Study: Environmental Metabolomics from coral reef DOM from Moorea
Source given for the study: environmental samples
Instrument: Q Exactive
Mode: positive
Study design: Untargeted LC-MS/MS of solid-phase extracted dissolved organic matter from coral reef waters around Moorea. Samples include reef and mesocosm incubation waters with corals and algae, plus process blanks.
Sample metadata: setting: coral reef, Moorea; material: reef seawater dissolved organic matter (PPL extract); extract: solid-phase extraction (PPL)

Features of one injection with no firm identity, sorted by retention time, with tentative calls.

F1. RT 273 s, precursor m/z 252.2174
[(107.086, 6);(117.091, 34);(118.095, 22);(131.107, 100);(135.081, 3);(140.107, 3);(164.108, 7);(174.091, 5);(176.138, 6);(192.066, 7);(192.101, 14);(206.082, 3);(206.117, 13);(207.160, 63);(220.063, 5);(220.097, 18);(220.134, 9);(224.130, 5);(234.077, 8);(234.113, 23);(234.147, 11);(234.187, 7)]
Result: No confident formula. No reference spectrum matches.

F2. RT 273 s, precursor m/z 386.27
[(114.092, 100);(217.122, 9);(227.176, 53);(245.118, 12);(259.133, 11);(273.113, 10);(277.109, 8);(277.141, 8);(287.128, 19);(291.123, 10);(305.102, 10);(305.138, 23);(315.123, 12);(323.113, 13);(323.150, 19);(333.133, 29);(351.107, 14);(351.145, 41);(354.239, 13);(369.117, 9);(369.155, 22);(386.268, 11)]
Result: Small ions: 114.092 C6H12NO+. No confident formula. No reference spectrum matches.

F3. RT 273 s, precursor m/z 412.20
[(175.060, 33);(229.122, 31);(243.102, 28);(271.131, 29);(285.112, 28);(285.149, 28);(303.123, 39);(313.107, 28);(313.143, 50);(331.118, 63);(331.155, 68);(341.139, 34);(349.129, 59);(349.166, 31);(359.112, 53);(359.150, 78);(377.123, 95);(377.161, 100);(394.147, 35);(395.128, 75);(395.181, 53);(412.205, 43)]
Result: No confident formula. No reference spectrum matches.

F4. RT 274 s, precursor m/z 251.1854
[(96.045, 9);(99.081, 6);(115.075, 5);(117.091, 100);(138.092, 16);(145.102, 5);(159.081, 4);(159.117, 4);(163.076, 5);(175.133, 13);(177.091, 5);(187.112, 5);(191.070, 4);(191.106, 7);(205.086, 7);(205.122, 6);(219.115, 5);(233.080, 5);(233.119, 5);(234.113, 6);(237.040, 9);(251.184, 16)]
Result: Small ions: 138.092 C8H12NO+, 117.091 C6H13O2+, 96.045 C5H6NO+. No confident formula. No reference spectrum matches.

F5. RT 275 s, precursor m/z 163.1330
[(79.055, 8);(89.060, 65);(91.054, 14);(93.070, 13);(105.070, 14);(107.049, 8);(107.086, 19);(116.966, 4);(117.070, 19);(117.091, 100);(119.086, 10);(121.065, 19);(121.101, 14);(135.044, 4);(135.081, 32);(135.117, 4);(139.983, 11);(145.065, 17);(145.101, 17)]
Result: Small ions: 117.091 C6H13O2+, 89.060 C4H9O2+. No confident formula. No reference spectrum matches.

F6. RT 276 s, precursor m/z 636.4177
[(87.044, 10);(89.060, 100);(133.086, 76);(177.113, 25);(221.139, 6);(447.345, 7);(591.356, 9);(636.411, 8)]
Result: Small ions: 133.086 C6H13O3+, 89.060 C4H9O2+, 87.044 C4H7O2+. No confident formula. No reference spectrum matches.

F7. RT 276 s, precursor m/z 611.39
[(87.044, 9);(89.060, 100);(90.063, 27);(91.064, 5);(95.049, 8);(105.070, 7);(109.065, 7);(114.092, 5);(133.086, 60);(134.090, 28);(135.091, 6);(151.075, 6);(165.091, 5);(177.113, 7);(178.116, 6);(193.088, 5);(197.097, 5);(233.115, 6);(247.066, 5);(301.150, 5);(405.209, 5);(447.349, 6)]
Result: Small ions: 133.086 C6H13O3+, 109.065 C7H9O+, 105.070 C8H9+, 95.049 C6H7O+, 89.060 C4H9O2+, 87.044 C4H7O2+. No confident formula. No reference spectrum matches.

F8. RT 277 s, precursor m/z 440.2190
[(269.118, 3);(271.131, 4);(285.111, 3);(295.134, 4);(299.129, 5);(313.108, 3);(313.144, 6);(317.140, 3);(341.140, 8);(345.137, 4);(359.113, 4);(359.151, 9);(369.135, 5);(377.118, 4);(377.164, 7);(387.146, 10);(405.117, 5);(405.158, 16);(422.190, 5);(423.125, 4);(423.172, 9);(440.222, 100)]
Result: No confident formula. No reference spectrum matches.
